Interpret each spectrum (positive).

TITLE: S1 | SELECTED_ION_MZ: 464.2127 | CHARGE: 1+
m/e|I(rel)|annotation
71.0498|306|C4H7O+
75.0447|48|C3H7O2+
83.0494|50|C5H7O+
85.0289|999|C4H5O2+
111.0446|63|C6H7O2+
121.0655|53|C8H9O+
127.0392|80|C6H7O3+
129.0546|700|C6H9O3+
145.0493|77|C6H9O4+
147.0650|331|C6H11O4+
164.0919|88|C6H14NO4+
187.0750|45|C12H11O2+
205.0847|62|
249.1129|50|C14H17O4+
ID: [M+NH4]+ of C20H30O11; a weak lead is CC1OC(OCC2OC(OCCc3ccc(O)cc3)C(O)C(O)C2O)C(O)C(O)C1O or something close to it. Likely class: Organooxygen compounds. Observed at 2.4 min.
Candidates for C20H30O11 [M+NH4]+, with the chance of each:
  crosatoside B, CC1OC(OC2C(OCCc3ccc(O)cc3)OC(CO)C(O)C2O)C(O)C(O)C1O: 8%
  CC1OC(OCC2OC(Oc3ccc(CCO)cc3)C(O)C(O)C2O)C(O)C(O)C1O: 7%
  CC1OC(OCC2OC(OCCc3ccc(O)cc3)C(O)C(O)C2O)C(O)C(O)C1O: 5%
  other: 80%

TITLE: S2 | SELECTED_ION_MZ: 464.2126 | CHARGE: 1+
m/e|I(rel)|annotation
71.0497|399|C4H7O+
75.0446|82|C3H7O2+
83.0499|47|C5H7O+
85.0288|999|C4H5O2+
121.0654|88|C8H9O+
127.0388|53|C6H7O3+
129.0546|805|C6H9O3+
129.9004|44|
145.0490|59|C6H9O4+
147.0650|414|C6H11O4+
163.0752|43|C10H11O2+
164.0914|102|C6H14NO4+
187.0753|69|C12H11O2+
205.0860|112|C12H13O3+
ID: [M+NH4]+ of C20H30O11; a weak lead is CC1OC(OCC2OC(OCCc3ccc(O)cc3)C(O)C(O)C2O)C(O)C(O)C1O or something close to it. Likely class: Organooxygen compounds. Observed at 2.4 min.
Candidates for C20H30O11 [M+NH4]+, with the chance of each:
  crosatoside B, CC1OC(OC2C(OCCc3ccc(O)cc3)OC(CO)C(O)C2O)C(O)C(O)C1O: 8%
  CC1OC(OCC2OC(Oc3ccc(CCO)cc3)C(O)C(O)C2O)C(O)C(O)C1O: 7%
  CC1OC(OCC2OC(OCCc3ccc(O)cc3)C(O)C(O)C2O)C(O)C(O)C1O: 5%
  other: 80%

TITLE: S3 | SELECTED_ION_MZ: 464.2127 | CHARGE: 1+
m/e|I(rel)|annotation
71.0498|389|C4H7O+
75.0446|74|C3H7O2+
83.0498|65|C5H7O+
85.0288|999|C4H5O2+
111.0440|61|C6H7O2+
121.0647|64|C8H9O+
127.0390|75|C6H7O3+
129.0545|798|C6H9O3+
145.0494|61|C6H9O4+
147.0652|362|C6H11O4+
164.0918|93|C6H14NO4+
187.0759|82|C12H11O2+
205.0861|88|C12H13O3+
337.0493|51|
ID: [M+NH4]+ of C20H30O11; a weak lead is CC1OC(OCC2OC(OCCc3ccc(O)cc3)C(O)C(O)C2O)C(O)C(O)C1O or something close to it. Likely class: Organooxygen compounds. Observed at 2.3 min.
Candidates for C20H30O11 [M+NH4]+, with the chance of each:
  crosatoside B, CC1OC(OC2C(OCCc3ccc(O)cc3)OC(CO)C(O)C2O)C(O)C(O)C1O: 8%
  CC1OC(OCC2OC(Oc3ccc(CCO)cc3)C(O)C(O)C2O)C(O)C(O)C1O: 7%
  CC1OC(OCC2OC(OCCc3ccc(O)cc3)C(O)C(O)C2O)C(O)C(O)C1O: 5%
  other: 80%

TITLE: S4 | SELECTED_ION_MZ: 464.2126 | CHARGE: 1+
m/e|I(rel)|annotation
57.0342|58|C3H5O+
71.0497|393|C4H7O+
75.0447|65|C3H7O2+
83.0496|37|
85.0289|999|C4H5O2+
111.0443|57|C6H7O2+
121.0649|76|C8H9O+
127.0388|63|C6H7O3+
129.0547|733|C6H9O3+
145.0490|66|C6H9O4+
147.0650|348|C6H11O4+
164.0914|91|C6H14NO4+
187.0755|81|C12H11O2+
205.0861|86|C12H13O3+
ID: [M+NH4]+ of C20H30O11; a weak lead is CC1OC(OCC2OC(OCCc3ccc(O)cc3)C(O)C(O)C2O)C(O)C(O)C1O or something close to it. Likely class: Organooxygen compounds. Observed at 2.1 min.
Candidates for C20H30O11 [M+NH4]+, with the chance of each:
  crosatoside B, CC1OC(OC2C(OCCc3ccc(O)cc3)OC(CO)C(O)C2O)C(O)C(O)C1O: 8%
  CC1OC(OCC2OC(Oc3ccc(CCO)cc3)C(O)C(O)C2O)C(O)C(O)C1O: 7%
  CC1OC(OCC2OC(OCCc3ccc(O)cc3)C(O)C(O)C2O)C(O)C(O)C1O: 5%
  other: 80%

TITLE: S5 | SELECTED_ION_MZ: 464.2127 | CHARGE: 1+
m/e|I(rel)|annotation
71.0498|409|C4H7O+
75.0446|61|C3H7O2+
83.0494|48|C5H7O+
85.0289|927|C4H5O2+
111.0442|81|C6H7O2+
121.0651|56|C8H9O+
127.0390|74|C6H7O3+
129.0546|999|C6H9O3+
145.0484|73|
147.0650|384|C6H11O4+
163.0755|49|C10H11O2+
164.0912|87|C6H14NO4+
187.0753|76|C12H11O2+
205.0861|106|C12H13O3+
ID: [M+NH4]+ of C20H30O11; a weak lead is CC1OC(OCC2OC(OCCc3ccc(O)cc3)C(O)C(O)C2O)C(O)C(O)C1O or something close to it. Likely class: Organooxygen compounds. Observed at 2.1 min.
Candidates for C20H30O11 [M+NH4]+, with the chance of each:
  crosatoside B, CC1OC(OC2C(OCCc3ccc(O)cc3)OC(CO)C(O)C2O)C(O)C(O)C1O: 8%
  CC1OC(OCC2OC(Oc3ccc(CCO)cc3)C(O)C(O)C2O)C(O)C(O)C1O: 7%
  CC1OC(OCC2OC(OCCc3ccc(O)cc3)C(O)C(O)C2O)C(O)C(O)C1O: 5%
  other: 80%

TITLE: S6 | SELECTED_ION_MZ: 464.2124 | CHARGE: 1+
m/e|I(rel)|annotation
71.0497|257|C4H7O+
75.0447|82|C3H7O2+
85.0289|999|C4H5O2+
115.0392|87|C5H7O3+
127.0389|88|C6H7O3+
129.0546|645|C6H9O3+
145.0492|55|C6H9O4+
145.0653|56|C10H9O+
147.0651|300|C6H11O4+
163.0753|44|C10H11O2+
164.0912|77|C6H14NO4+
205.0860|94|C12H13O3+
337.0350|78|
433.1360|47|
ID: [M+NH4]+ of C20H30O11; a weak lead is CC1OC(OCC2OC(OCCc3ccc(O)cc3)C(O)C(O)C2O)C(O)C(O)C1O or something close to it. Likely class: Organooxygen compounds. Observed at 2.0 min.
Candidates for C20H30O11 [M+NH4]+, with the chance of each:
  crosatoside B, CC1OC(OC2C(OCCc3ccc(O)cc3)OC(CO)C(O)C2O)C(O)C(O)C1O: 8%
  CC1OC(OCC2OC(Oc3ccc(CCO)cc3)C(O)C(O)C2O)C(O)C(O)C1O: 7%
  CC1OC(OCC2OC(OCCc3ccc(O)cc3)C(O)C(O)C2O)C(O)C(O)C1O: 5%
  other: 80%

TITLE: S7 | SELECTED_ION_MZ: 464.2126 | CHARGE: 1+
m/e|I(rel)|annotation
71.0497|330|C4H7O+
75.0446|69|C3H7O2+
85.0288|999|C4H5O2+
87.0447|53|C4H7O2+
121.0647|62|C8H9O+
127.0390|56|C6H7O3+
129.0546|710|C6H9O3+
145.0652|69|C10H9O+
147.0653|337|C6H11O4+
147.0759|61|
163.0756|55|C10H11O2+
164.0913|75|C6H14NO4+
187.0759|56|C12H11O2+
368.1976|52|
ID: [M+NH4]+ of C20H30O11; a weak lead is CC1OC(OCC2OC(OCCc3ccc(O)cc3)C(O)C(O)C2O)C(O)C(O)C1O or something close to it. Likely class: Organooxygen compounds. Observed at 2.5 min.
Candidates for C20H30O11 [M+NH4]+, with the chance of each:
  crosatoside B, CC1OC(OC2C(OCCc3ccc(O)cc3)OC(CO)C(O)C2O)C(O)C(O)C1O: 8%
  CC1OC(OCC2OC(Oc3ccc(CCO)cc3)C(O)C(O)C2O)C(O)C(O)C1O: 7%
  CC1OC(OCC2OC(OCCc3ccc(O)cc3)C(O)C(O)C2O)C(O)C(O)C1O: 5%
  other: 80%

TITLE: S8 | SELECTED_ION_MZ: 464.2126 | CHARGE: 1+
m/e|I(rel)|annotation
57.0343|45|C3H5O+
71.0499|308|C4H7O+
75.0447|80|C3H7O2+
83.0495|52|C5H7O+
85.0289|999|C4H5O2+
121.0649|74|C8H9O+
129.0546|755|C6H9O3+
145.0500|49|C6H9O4+
145.0644|51|C10H9O+
147.0653|435|C6H11O4+
163.0608|59|C6H11O5+
164.0915|81|C6H14NO4+
205.0865|105|C12H13O3+
292.7199|48|
ID: [M+NH4]+ of C20H30O11; a weak lead is CC1OC(OCC2OC(OCCc3ccc(O)cc3)C(O)C(O)C2O)C(O)C(O)C1O or something close to it. Likely class: Organooxygen compounds. Observed at 2.3 min.
Candidates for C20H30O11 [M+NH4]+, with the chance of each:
  crosatoside B, CC1OC(OC2C(OCCc3ccc(O)cc3)OC(CO)C(O)C2O)C(O)C(O)C1O: 8%
  CC1OC(OCC2OC(Oc3ccc(CCO)cc3)C(O)C(O)C2O)C(O)C(O)C1O: 7%
  CC1OC(OCC2OC(OCCc3ccc(O)cc3)C(O)C(O)C2O)C(O)C(O)C1O: 5%
  other: 80%

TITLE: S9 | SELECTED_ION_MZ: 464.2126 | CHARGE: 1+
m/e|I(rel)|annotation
69.0343|50|C4H5O+
71.0497|437|C4H7O+
75.0445|61|C3H7O2+
85.0288|999|C4H5O2+
111.0439|55|C6H7O2+
121.0649|70|C8H9O+
127.0388|61|C6H7O3+
129.0547|903|C6H9O3+
145.0495|51|C6H9O4+
147.0649|371|C6H11O4+
164.0921|122|C6H14NO4+
187.0752|77|C12H11O2+
205.0863|101|C12H13O3+
255.0853|57|C12H15O6+
ID: [M+NH4]+ of C20H30O11; a weak lead is CC1OC(OCC2OC(OCCc3ccc(O)cc3)C(O)C(O)C2O)C(O)C(O)C1O or something close to it. Likely class: Organooxygen compounds. Observed at 2.4 min.
Candidates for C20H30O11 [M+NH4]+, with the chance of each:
  crosatoside B, CC1OC(OC2C(OCCc3ccc(O)cc3)OC(CO)C(O)C2O)C(O)C(O)C1O: 8%
  CC1OC(OCC2OC(Oc3ccc(CCO)cc3)C(O)C(O)C2O)C(O)C(O)C1O: 7%
  CC1OC(OCC2OC(OCCc3ccc(O)cc3)C(O)C(O)C2O)C(O)C(O)C1O: 5%
  other: 80%

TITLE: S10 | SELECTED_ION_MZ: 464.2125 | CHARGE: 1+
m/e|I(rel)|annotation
71.0498|300|C4H7O+
75.0446|72|C3H7O2+
85.0288|999|C4H5O2+
111.0444|63|C6H7O2+
129.0545|669|C6H9O3+
145.0500|56|C6H9O4+
147.0650|255|C6H11O4+
163.0748|71|C10H11O2+
164.0922|83|C6H14NO4+
185.2305|50|
187.0744|91|
205.0861|64|C12H13O3+
364.8928|58|
409.8233|55|
ID: [M+NH4]+ of C20H30O11; a weak lead is CC1OC(OCC2OC(OCCc3ccc(O)cc3)C(O)C(O)C2O)C(O)C(O)C1O or something close to it. Likely class: Organooxygen compounds. Observed at 2.2 min.
Candidates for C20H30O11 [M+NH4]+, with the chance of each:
  crosatoside B, CC1OC(OC2C(OCCc3ccc(O)cc3)OC(CO)C(O)C2O)C(O)C(O)C1O: 8%
  CC1OC(OCC2OC(Oc3ccc(CCO)cc3)C(O)C(O)C2O)C(O)C(O)C1O: 7%
  CC1OC(OCC2OC(OCCc3ccc(O)cc3)C(O)C(O)C2O)C(O)C(O)C1O: 5%
  other: 80%

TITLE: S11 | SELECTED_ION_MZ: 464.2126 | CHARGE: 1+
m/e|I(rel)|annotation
71.0497|325|C4H7O+
75.0445|66|C3H7O2+
85.0289|999|C4H5O2+
87.0445|56|C4H7O2+
121.0644|56|C8H9O+
127.0394|62|C6H7O3+
129.0547|799|C6H9O3+
133.0647|54|C9H9O+
147.0652|453|C6H11O4+
164.0911|77|C6H14NO4+
205.0862|106|C12H13O3+
292.9855|58|
308.7433|71|
410.8534|68|
ID: [M+NH4]+ of C20H30O11; a weak lead is CC1OC(OCC2OC(OCCc3ccc(O)cc3)C(O)C(O)C2O)C(O)C(O)C1O or something close to it. Likely class: Organooxygen compounds. Observed at 2.5 min.
Candidates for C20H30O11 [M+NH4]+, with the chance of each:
  crosatoside B, CC1OC(OC2C(OCCc3ccc(O)cc3)OC(CO)C(O)C2O)C(O)C(O)C1O: 8%
  CC1OC(OCC2OC(Oc3ccc(CCO)cc3)C(O)C(O)C2O)C(O)C(O)C1O: 7%
  CC1OC(OCC2OC(OCCc3ccc(O)cc3)C(O)C(O)C2O)C(O)C(O)C1O: 5%
  other: 80%

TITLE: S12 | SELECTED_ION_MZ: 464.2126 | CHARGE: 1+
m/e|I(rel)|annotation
71.0497|334|C4H7O+
75.0446|51|C3H7O2+
83.0494|48|C5H7O+
85.0289|999|C4H5O2+
105.0375|52|
111.0446|60|C6H7O2+
121.0650|82|C8H9O+
127.0387|90|C6H7O3+
129.0547|804|C6H9O3+
145.0499|75|C6H9O4+
147.0651|394|C6H11O4+
164.0920|107|C6H14NO4+
187.0750|67|C12H11O2+
205.0856|130|C12H13O3+
ID: [M+NH4]+ of C20H30O11; a weak lead is CC1OC(OCC2OC(OCCc3ccc(O)cc3)C(O)C(O)C2O)C(O)C(O)C1O or something close to it. Likely class: Organooxygen compounds. Observed at 2.4 min.
Candidates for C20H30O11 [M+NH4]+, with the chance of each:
  crosatoside B, CC1OC(OC2C(OCCc3ccc(O)cc3)OC(CO)C(O)C2O)C(O)C(O)C1O: 8%
  CC1OC(OCC2OC(Oc3ccc(CCO)cc3)C(O)C(O)C2O)C(O)C(O)C1O: 7%
  CC1OC(OCC2OC(OCCc3ccc(O)cc3)C(O)C(O)C2O)C(O)C(O)C1O: 5%
  other: 80%

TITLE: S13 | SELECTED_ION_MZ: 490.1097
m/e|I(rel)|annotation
76.0168|34|
256.8830|51|
263.3231|44|
321.7247|46|
346.0600|400|C19H15KO4+•
364.0676|92|C16H14NO9+
383.9991|51|
490.1100|999|C21H25KNO10+ (precursor)
ID: Best ion formula, uncertain: C21H25KNO10+. Another ion of the same compound would help confirm this. Observed at 2.1 min.

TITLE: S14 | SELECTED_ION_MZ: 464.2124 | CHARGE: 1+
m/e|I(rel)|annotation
71.0497|427|C4H7O+
75.0445|61|C3H7O2+
83.0499|59|C5H7O+
85.0289|999|C4H5O2+
111.0443|88|C6H7O2+
115.0389|53|C5H7O3+
121.0650|81|C8H9O+
127.0396|68|C6H7O3+
129.0546|820|C6H9O3+
145.0491|63|C6H9O4+
147.0652|479|C6H11O4+
164.0916|117|C6H14NO4+
187.0751|74|C12H11O2+
205.0856|102|C12H13O3+
ID: [M+NH4]+ of C20H30O11; a weak lead is CC1OC(OCC2OC(OCCc3ccc(O)cc3)C(O)C(O)C2O)C(O)C(O)C1O or something close to it. Likely class: Organooxygen compounds. Observed at 2.1 min.
Candidates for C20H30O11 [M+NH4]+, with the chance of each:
  crosatoside B, CC1OC(OC2C(OCCc3ccc(O)cc3)OC(CO)C(O)C2O)C(O)C(O)C1O: 8%
  CC1OC(OCC2OC(Oc3ccc(CCO)cc3)C(O)C(O)C2O)C(O)C(O)C1O: 7%
  CC1OC(OCC2OC(OCCc3ccc(O)cc3)C(O)C(O)C2O)C(O)C(O)C1O: 5%
  other: 80%

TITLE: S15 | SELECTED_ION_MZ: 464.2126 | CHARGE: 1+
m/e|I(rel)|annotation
71.0498|374|C4H7O+
75.0447|74|C3H7O2+
83.0497|41|C5H7O+
85.0289|999|C4H5O2+
111.0445|58|C6H7O2+
121.0648|41|C8H9O+
127.0390|57|C6H7O3+
129.0547|754|C6H9O3+
145.0497|51|C6H9O4+
145.0648|50|C10H9O+
147.0651|348|C6H11O4+
164.0919|83|C6H14NO4+
187.0751|73|C12H11O2+
205.0861|79|C12H13O3+
ID: [M+NH4]+ of C20H30O11; a weak lead is CC1OC(OCC2OC(OCCc3ccc(O)cc3)C(O)C(O)C2O)C(O)C(O)C1O or something close to it. Likely class: Organooxygen compounds. Observed at 2.1 min.
Candidates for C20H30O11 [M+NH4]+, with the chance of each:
  crosatoside B, CC1OC(OC2C(OCCc3ccc(O)cc3)OC(CO)C(O)C2O)C(O)C(O)C1O: 8%
  CC1OC(OCC2OC(Oc3ccc(CCO)cc3)C(O)C(O)C2O)C(O)C(O)C1O: 7%
  CC1OC(OCC2OC(OCCc3ccc(O)cc3)C(O)C(O)C2O)C(O)C(O)C1O: 5%
  other: 80%

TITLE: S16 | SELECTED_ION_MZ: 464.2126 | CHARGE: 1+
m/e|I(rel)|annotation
71.0498|399|C4H7O+
75.0449|74|C3H7O2+
85.0289|999|C4H5O2+
111.0445|60|C6H7O2+
121.0654|47|C8H9O+
127.0393|76|C6H7O3+
129.0546|823|C6H9O3+
145.0497|49|C6H9O4+
145.0652|49|C10H9O+
147.0650|366|C6H11O4+
164.0918|89|C6H14NO4+
187.0759|47|C12H11O2+
205.0861|72|C12H13O3+
337.0210|68|
ID: [M+NH4]+ of C20H30O11; a weak lead is CC1OC(OCC2OC(OCCc3ccc(O)cc3)C(O)C(O)C2O)C(O)C(O)C1O or something close to it. Likely class: Organooxygen compounds. Observed at 2.3 min.
Candidates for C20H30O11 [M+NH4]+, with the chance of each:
  crosatoside B, CC1OC(OC2C(OCCc3ccc(O)cc3)OC(CO)C(O)C2O)C(O)C(O)C1O: 8%
  CC1OC(OCC2OC(Oc3ccc(CCO)cc3)C(O)C(O)C2O)C(O)C(O)C1O: 7%
  CC1OC(OCC2OC(OCCc3ccc(O)cc3)C(O)C(O)C2O)C(O)C(O)C1O: 5%
  other: 80%

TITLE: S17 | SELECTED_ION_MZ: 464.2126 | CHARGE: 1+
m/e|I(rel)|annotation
57.0341|58|C3H5O+
61.9092|48|
71.0497|429|C4H7O+
83.0496|86|C5H7O+
83.0734|54|
85.0288|999|C4H5O2+
111.0441|77|C6H7O2+
121.0651|62|C8H9O+
127.0388|92|C6H7O3+
129.0547|746|C6H9O3+
147.0650|430|C6H11O4+
164.0915|124|C6H14NO4+
187.0753|99|C12H11O2+
205.0851|105|C12H13O3+
ID: [M+NH4]+ of C20H30O11; a weak lead is CC1OC(OCC2OC(OCCc3ccc(O)cc3)C(O)C(O)C2O)C(O)C(O)C1O or something close to it. Likely class: Organooxygen compounds. Observed at 2.4 min.
Candidates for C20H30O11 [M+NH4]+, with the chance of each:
  crosatoside B, CC1OC(OC2C(OCCc3ccc(O)cc3)OC(CO)C(O)C2O)C(O)C(O)C1O: 8%
  CC1OC(OCC2OC(Oc3ccc(CCO)cc3)C(O)C(O)C2O)C(O)C(O)C1O: 7%
  CC1OC(OCC2OC(OCCc3ccc(O)cc3)C(O)C(O)C2O)C(O)C(O)C1O: 5%
  other: 80%

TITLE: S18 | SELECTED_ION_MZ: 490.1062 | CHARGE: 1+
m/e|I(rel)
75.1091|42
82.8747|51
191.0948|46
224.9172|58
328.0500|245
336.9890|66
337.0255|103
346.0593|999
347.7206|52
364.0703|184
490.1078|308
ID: Ranked ion formulas (unconfirmed): C16H28NO12S2+, score 0.23. Observed at 2.4 min.

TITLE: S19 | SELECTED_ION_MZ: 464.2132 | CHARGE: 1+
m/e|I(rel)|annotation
71.0497|269|C4H7O+
75.0446|113|C3H7O2+
85.0289|999|C4H5O2+
87.0446|72|C4H7O2+
97.0289|85|C5H5O2+
111.0442|77|C6H7O2+
115.0392|134|C5H7O3+
129.0547|828|C6H9O3+
133.0494|130|C5H9O4+
145.0499|79|C6H9O4+
147.0647|353|C6H11O4+
164.0921|102|C6H14NO4+
187.0761|103|C12H11O2+
447.1563|77|
ID: [M+NH4]+ of C20H30O11; a weak lead is CC1OC(OCC2OC(OCCc3ccc(O)cc3)C(O)C(O)C2O)C(O)C(O)C1O or something close to it. Likely class: Organooxygen compounds. Observed at 2.0 min.
Candidates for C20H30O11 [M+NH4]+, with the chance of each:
  crosatoside B, CC1OC(OC2C(OCCc3ccc(O)cc3)OC(CO)C(O)C2O)C(O)C(O)C1O: 8%
  CC1OC(OCC2OC(Oc3ccc(CCO)cc3)C(O)C(O)C2O)C(O)C(O)C1O: 7%
  CC1OC(OCC2OC(OCCc3ccc(O)cc3)C(O)C(O)C2O)C(O)C(O)C1O: 5%
  other: 80%

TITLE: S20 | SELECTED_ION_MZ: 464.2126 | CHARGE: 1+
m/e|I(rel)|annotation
71.0498|376|C4H7O+
75.0446|81|C3H7O2+
83.0495|75|C5H7O+
85.0289|999|C4H5O2+
103.8895|48|
127.0392|82|C6H7O3+
129.0545|814|C6H9O3+
145.0492|49|C6H9O4+
147.0647|393|C6H11O4+
164.0926|91|C6H14NO4+
187.0755|61|C12H11O2+
205.0861|114|C12H13O3+
419.6931|51|
447.9140|51|
ID: [M+NH4]+ of C20H30O11; a weak lead is CC1OC(OCC2OC(OCCc3ccc(O)cc3)C(O)C(O)C2O)C(O)C(O)C1O or something close to it. Likely class: Organooxygen compounds. Observed at 2.4 min.
Candidates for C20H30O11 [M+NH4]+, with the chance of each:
  crosatoside B, CC1OC(OC2C(OCCc3ccc(O)cc3)OC(CO)C(O)C2O)C(O)C(O)C1O: 8%
  CC1OC(OCC2OC(Oc3ccc(CCO)cc3)C(O)C(O)C2O)C(O)C(O)C1O: 7%
  CC1OC(OCC2OC(OCCc3ccc(O)cc3)C(O)C(O)C2O)C(O)C(O)C1O: 5%
  other: 80%

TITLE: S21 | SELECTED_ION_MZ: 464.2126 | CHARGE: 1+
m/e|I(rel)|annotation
57.0340|62|C3H5O+
71.0498|403|C4H7O+
75.0447|71|C3H7O2+
83.0497|79|C5H7O+
85.0289|999|C4H5O2+
97.0287|80|C5H5O2+
127.0392|75|C6H7O3+
129.0546|785|C6H9O3+
147.0656|343|C6H11O4+
164.0924|113|C6H14NO4+
205.0862|92|C12H13O3+
230.7697|68|
337.0422|130|
362.7009|73|
ID: [M+NH4]+ of C20H30O11; a weak lead is CC1OC(OCC2OC(OCCc3ccc(O)cc3)C(O)C(O)C2O)C(O)C(O)C1O or something close to it. Likely class: Organooxygen compounds. Observed at 2.0 min.
Candidates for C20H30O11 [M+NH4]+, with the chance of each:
  crosatoside B, CC1OC(OC2C(OCCc3ccc(O)cc3)OC(CO)C(O)C2O)C(O)C(O)C1O: 8%
  CC1OC(OCC2OC(Oc3ccc(CCO)cc3)C(O)C(O)C2O)C(O)C(O)C1O: 7%
  CC1OC(OCC2OC(OCCc3ccc(O)cc3)C(O)C(O)C2O)C(O)C(O)C1O: 5%
  other: 80%

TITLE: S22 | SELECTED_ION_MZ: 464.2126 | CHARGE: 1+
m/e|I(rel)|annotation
71.0497|411|C4H7O+
75.0446|61|C3H7O2+
83.0496|58|C5H7O+
85.0289|999|C4H5O2+
97.0288|62|C5H5O2+
111.0444|49|C6H7O2+
121.0650|49|C8H9O+
127.0388|77|C6H7O3+
129.0546|735|C6H9O3+
145.0492|100|C6H9O4+
147.0649|339|C6H11O4+
164.0920|93|C6H14NO4+
187.0756|59|C12H11O2+
205.0854|102|C12H13O3+
ID: [M+NH4]+ of C20H30O11; a weak lead is CC1OC(OCC2OC(OCCc3ccc(O)cc3)C(O)C(O)C2O)C(O)C(O)C1O or something close to it. Likely class: Organooxygen compounds. Observed at 2.3 min.
Candidates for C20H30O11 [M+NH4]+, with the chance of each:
  crosatoside B, CC1OC(OC2C(OCCc3ccc(O)cc3)OC(CO)C(O)C2O)C(O)C(O)C1O: 8%
  CC1OC(OCC2OC(Oc3ccc(CCO)cc3)C(O)C(O)C2O)C(O)C(O)C1O: 7%
  CC1OC(OCC2OC(OCCc3ccc(O)cc3)C(O)C(O)C2O)C(O)C(O)C1O: 5%
  other: 80%

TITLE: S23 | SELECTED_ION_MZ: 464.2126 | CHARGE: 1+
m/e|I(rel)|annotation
57.0343|57|C3H5O+
69.0338|46|C4H5O+
71.0497|455|C4H7O+
75.0445|68|C3H7O2+
83.0498|62|C5H7O+
85.0288|999|C4H5O2+
111.0443|64|C6H7O2+
129.0546|733|C6H9O3+
143.1234|46|
147.0649|472|C6H11O4+
164.0912|62|C6H14NO4+
187.0749|58|C12H11O2+
205.0858|112|C12H13O3+
284.2041|47|
ID: [M+NH4]+ of C20H30O11; a weak lead is CC1OC(OCC2OC(OCCc3ccc(O)cc3)C(O)C(O)C2O)C(O)C(O)C1O or something close to it. Likely class: Organooxygen compounds. Observed at 2.4 min.
Candidates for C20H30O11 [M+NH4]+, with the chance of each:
  crosatoside B, CC1OC(OC2C(OCCc3ccc(O)cc3)OC(CO)C(O)C2O)C(O)C(O)C1O: 8%
  CC1OC(OCC2OC(Oc3ccc(CCO)cc3)C(O)C(O)C2O)C(O)C(O)C1O: 7%
  CC1OC(OCC2OC(OCCc3ccc(O)cc3)C(O)C(O)C2O)C(O)C(O)C1O: 5%
  other: 80%

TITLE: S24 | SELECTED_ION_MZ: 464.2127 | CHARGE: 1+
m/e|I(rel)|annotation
71.0498|399|C4H7O+
75.0446|114|C3H7O2+
80.1034|67|
83.0496|80|C5H7O+
85.0289|999|C4H5O2+
115.0395|77|C5H7O3+
127.0385|77|C6H7O3+
129.0546|852|C6H9O3+
133.0496|119|C5H9O4+
147.0648|466|C6H11O4+
164.0917|139|C6H14NO4+
205.0847|104|
337.0331|130|
448.1902|84|
ID: [M+NH4]+ of C20H30O11; a weak lead is CC1OC(OCC2OC(OCCc3ccc(O)cc3)C(O)C(O)C2O)C(O)C(O)C1O or something close to it. Likely class: Organooxygen compounds. Observed at 2.0 min.
Candidates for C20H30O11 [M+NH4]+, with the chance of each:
  crosatoside B, CC1OC(OC2C(OCCc3ccc(O)cc3)OC(CO)C(O)C2O)C(O)C(O)C1O: 8%
  CC1OC(OCC2OC(Oc3ccc(CCO)cc3)C(O)C(O)C2O)C(O)C(O)C1O: 7%
  CC1OC(OCC2OC(OCCc3ccc(O)cc3)C(O)C(O)C2O)C(O)C(O)C1O: 5%
  other: 80%

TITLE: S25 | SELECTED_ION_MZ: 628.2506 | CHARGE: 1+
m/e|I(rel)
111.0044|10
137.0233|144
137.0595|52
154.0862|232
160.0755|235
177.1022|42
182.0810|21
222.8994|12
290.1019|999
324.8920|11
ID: Ranked ion formulas (unconfirmed): C31H38N3O11+, score 0.09. Observed at 2.3 min.

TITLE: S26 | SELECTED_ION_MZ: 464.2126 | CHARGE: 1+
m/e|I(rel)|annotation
71.0498|392|C4H7O+
75.0447|61|C3H7O2+
83.0496|64|C5H7O+
85.0289|999|C4H5O2+
111.0442|49|C6H7O2+
121.0647|66|C8H9O+
127.0391|65|C6H7O3+
129.0546|760|C6H9O3+
145.0498|71|C6H9O4+
147.0650|329|C6H11O4+
164.0916|91|C6H14NO4+
187.0753|49|C12H11O2+
205.0856|106|C12H13O3+
231.1013|46|C14H15O3+
ID: [M+NH4]+ of C20H30O11; a weak lead is CC1OC(OCC2OC(OCCc3ccc(O)cc3)C(O)C(O)C2O)C(O)C(O)C1O or something close to it. Likely class: Organooxygen compounds. Observed at 2.1 min.
Candidates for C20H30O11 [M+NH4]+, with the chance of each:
  crosatoside B, CC1OC(OC2C(OCCc3ccc(O)cc3)OC(CO)C(O)C2O)C(O)C(O)C1O: 8%
  CC1OC(OCC2OC(Oc3ccc(CCO)cc3)C(O)C(O)C2O)C(O)C(O)C1O: 7%
  CC1OC(OCC2OC(OCCc3ccc(O)cc3)C(O)C(O)C2O)C(O)C(O)C1O: 5%
  other: 80%

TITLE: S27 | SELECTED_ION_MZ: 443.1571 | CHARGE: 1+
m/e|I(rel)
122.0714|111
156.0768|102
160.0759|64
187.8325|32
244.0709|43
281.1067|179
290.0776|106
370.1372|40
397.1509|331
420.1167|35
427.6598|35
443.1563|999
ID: Ranked ion formulas (unconfirmed): C21H23N4O7+, score 0.22. Neutral losses: CH2O2 to 397.1509. Fragments with one fitting formula: 156.0768 C6H10N3O2+, 122.0714 C6H8N3+. Observed at 2.3 min.

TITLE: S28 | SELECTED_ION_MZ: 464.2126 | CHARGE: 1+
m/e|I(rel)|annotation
71.0497|377|C4H7O+
75.0446|68|C3H7O2+
83.0495|61|C5H7O+
85.0288|999|C4H5O2+
111.0444|56|C6H7O2+
127.0388|82|C6H7O3+
127.9469|55|
129.0546|785|C6H9O3+
147.0651|319|C6H11O4+
164.0919|83|C6H14NO4+
176.1222|48|
201.1176|51|
205.0859|66|C12H13O3+
249.1112|71|C14H17O4+
ID: [M+NH4]+ of C20H30O11; a weak lead is CC1OC(OCC2OC(OCCc3ccc(O)cc3)C(O)C(O)C2O)C(O)C(O)C1O or something close to it. Likely class: Organooxygen compounds. Observed at 2.5 min.
Candidates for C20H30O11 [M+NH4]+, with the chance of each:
  crosatoside B, CC1OC(OC2C(OCCc3ccc(O)cc3)OC(CO)C(O)C2O)C(O)C(O)C1O: 8%
  CC1OC(OCC2OC(Oc3ccc(CCO)cc3)C(O)C(O)C2O)C(O)C(O)C1O: 7%
  CC1OC(OCC2OC(OCCc3ccc(O)cc3)C(O)C(O)C2O)C(O)C(O)C1O: 5%
  other: 80%

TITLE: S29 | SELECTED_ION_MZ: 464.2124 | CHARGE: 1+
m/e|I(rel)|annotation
71.0498|417|C4H7O+
83.0495|78|C5H7O+
85.0289|999|C4H5O2+
121.0649|80|C8H9O+
127.0388|81|C6H7O3+
129.0546|738|C6H9O3+
133.0494|110|C5H9O4+
134.0853|78|
147.0650|345|C6H11O4+
164.0918|93|C6H14NO4+
187.0762|78|C12H11O2+
205.0847|90|
337.0305|123|
373.3167|96|
ID: [M+NH4]+ of C20H30O11; a weak lead is CC1OC(OCC2OC(OCCc3ccc(O)cc3)C(O)C(O)C2O)C(O)C(O)C1O or something close to it. Likely class: Organooxygen compounds. Observed at 2.0 min.
Candidates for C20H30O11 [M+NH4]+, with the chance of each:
  crosatoside B, CC1OC(OC2C(OCCc3ccc(O)cc3)OC(CO)C(O)C2O)C(O)C(O)C1O: 8%
  CC1OC(OCC2OC(Oc3ccc(CCO)cc3)C(O)C(O)C2O)C(O)C(O)C1O: 7%
  CC1OC(OCC2OC(OCCc3ccc(O)cc3)C(O)C(O)C2O)C(O)C(O)C1O: 5%
  other: 80%

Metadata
Species: Peperomia obtusifolia
Acquired on: Orbitrap Fusion
Material: stem
Setting: botanical garden, adult live plants
Project: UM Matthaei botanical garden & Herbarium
